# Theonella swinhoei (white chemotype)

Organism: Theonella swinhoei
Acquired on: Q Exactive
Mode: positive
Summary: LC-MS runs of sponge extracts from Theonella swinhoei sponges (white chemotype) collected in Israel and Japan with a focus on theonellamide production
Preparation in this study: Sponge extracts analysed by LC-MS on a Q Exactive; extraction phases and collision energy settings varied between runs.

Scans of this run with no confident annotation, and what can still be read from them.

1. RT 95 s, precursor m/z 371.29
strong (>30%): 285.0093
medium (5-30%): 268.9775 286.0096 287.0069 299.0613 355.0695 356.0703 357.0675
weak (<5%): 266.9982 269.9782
Likely siloxane background ion.

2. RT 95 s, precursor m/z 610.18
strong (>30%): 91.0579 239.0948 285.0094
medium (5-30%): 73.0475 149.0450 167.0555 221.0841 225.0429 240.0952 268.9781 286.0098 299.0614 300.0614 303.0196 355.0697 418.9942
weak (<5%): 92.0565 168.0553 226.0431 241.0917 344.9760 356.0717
Likely siloxane background ion.

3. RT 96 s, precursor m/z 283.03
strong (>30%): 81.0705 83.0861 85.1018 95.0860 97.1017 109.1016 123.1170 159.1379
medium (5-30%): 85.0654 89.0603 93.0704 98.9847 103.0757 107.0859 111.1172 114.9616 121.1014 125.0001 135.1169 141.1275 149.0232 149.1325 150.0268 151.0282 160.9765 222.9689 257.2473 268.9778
Low-mass fragments fit 81.0705 C6H9+. Formula: undetermined. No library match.

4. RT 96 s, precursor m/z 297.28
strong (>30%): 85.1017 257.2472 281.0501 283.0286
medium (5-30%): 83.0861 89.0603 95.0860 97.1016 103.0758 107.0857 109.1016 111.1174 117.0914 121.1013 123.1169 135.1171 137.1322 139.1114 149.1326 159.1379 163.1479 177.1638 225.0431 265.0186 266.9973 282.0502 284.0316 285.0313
Low-mass fragments fit 123.1169 C9H15+, 117.0914 C6H13O2+, 111.1174 C8H15+, 109.1016 C8H13+, 103.0758 C5H11O2+, 97.1016 C7H13+, 95.0860 C7H11+, 89.0603 C4H9O2+, 85.1017 C6H13+, 83.0861 C6H11+. Possible markers: 89.0603 (polyethylene glycol unit). Formula: undetermined. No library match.

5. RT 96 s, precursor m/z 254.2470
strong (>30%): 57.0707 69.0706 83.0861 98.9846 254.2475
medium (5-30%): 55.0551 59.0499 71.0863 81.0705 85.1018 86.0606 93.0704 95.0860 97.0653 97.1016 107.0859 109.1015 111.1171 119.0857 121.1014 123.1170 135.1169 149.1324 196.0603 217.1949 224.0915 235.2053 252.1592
Low-mass fragments fit 123.1170 C9H15+, 111.1171 C8H15+, 109.1015 C8H13+, 97.1016 C7H13+, 97.0653 C6H9O+, 95.0860 C7H11+, 86.0606 C4H8NO+, 85.1018 C6H13+, 83.0861 C6H11+, 81.0705 C6H9+, 71.0863 C5H11+, 69.0706 C5H9+, 59.0499 C3H7O+, 57.0707 C4H9+, 55.0551 C4H7+. Formula: undetermined. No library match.

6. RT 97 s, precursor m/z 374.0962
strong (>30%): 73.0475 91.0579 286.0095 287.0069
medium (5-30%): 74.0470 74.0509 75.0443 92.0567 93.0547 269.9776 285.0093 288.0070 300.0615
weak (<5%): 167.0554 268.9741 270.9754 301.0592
Likely metal adduct ion.

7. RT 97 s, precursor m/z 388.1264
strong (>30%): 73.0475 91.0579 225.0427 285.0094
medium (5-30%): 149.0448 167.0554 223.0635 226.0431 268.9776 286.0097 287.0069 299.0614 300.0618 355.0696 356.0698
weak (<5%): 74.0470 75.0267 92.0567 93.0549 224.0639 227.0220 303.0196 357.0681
Likely siloxane background ion.

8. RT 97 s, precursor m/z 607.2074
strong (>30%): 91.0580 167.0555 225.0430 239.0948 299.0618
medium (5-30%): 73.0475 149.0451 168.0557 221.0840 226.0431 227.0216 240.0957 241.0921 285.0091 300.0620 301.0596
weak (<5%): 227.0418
Likely siloxane background ion.

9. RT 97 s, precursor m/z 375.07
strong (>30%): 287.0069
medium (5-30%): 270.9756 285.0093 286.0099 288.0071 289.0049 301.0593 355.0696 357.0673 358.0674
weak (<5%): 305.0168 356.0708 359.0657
Formula: undetermined. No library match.

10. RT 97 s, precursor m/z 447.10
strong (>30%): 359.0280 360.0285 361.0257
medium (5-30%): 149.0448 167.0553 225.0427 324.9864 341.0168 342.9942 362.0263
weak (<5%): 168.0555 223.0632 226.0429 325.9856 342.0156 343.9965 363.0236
Likely siloxane background ion.

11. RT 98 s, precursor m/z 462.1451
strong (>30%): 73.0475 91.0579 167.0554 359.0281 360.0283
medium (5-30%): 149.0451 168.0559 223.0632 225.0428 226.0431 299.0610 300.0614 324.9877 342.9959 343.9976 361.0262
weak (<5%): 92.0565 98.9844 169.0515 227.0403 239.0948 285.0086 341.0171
Likely siloxane background ion.

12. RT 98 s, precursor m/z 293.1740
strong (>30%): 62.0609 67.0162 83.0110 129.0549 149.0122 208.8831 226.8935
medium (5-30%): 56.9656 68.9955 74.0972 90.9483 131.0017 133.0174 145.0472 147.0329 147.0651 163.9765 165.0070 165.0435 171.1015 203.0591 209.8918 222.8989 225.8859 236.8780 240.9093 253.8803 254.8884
Low-mass fragments fit 129.0549 C6H9O3+, 74.0972 C4H12N+, 62.0609 C2H8NO+. Formula: undetermined. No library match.

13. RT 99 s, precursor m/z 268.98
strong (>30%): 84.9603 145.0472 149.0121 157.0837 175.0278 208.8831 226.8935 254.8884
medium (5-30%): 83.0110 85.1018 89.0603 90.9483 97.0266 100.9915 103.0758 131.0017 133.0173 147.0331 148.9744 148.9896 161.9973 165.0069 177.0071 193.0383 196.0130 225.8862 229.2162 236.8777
Formula: undetermined. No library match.

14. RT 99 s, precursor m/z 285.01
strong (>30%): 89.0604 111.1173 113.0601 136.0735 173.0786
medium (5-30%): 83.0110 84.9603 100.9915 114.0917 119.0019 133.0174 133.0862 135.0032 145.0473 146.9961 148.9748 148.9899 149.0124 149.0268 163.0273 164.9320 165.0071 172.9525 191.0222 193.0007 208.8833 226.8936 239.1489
Formula: undetermined. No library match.

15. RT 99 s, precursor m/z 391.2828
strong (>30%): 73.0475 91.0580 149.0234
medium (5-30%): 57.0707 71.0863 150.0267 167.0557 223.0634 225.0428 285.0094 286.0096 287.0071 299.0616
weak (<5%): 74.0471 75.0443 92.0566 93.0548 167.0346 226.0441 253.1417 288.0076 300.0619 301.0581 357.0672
Low-mass fragments fit 71.0863 C5H11+, 57.0707 C4H9+. Formula: undetermined. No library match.

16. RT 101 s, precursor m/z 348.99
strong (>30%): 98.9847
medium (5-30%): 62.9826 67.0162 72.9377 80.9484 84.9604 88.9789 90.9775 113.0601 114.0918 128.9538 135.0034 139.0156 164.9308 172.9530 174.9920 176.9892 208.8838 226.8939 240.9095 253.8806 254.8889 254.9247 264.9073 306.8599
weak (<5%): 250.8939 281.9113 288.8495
Low-mass fragments fit 114.0918 C6H12NO+, 113.0601 C6H9O2+. Formula: undetermined. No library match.

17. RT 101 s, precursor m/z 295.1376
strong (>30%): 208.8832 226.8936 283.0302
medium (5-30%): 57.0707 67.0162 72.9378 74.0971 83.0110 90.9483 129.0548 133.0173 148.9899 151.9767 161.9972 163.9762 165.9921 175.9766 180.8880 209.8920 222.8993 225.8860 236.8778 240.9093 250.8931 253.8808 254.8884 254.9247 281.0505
Low-mass fragments fit 129.0548 C6H9O3+, 74.0971 C4H12N+, 57.0707 C4H9+. Formula: undetermined. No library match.

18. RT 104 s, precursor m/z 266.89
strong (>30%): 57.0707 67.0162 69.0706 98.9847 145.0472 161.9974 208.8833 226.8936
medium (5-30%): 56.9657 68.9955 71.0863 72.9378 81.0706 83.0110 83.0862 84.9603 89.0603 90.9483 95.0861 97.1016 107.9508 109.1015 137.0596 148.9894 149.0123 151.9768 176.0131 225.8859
Formula: undetermined. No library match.

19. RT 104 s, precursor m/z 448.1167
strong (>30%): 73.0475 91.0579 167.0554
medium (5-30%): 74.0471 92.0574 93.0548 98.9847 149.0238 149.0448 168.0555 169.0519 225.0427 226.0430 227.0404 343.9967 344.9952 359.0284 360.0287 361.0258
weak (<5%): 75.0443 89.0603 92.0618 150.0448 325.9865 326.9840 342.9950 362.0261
Low-mass fragments fit 169.0519 C9H5N4+, 93.0548 C3H9O3+. Formula: undetermined. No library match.
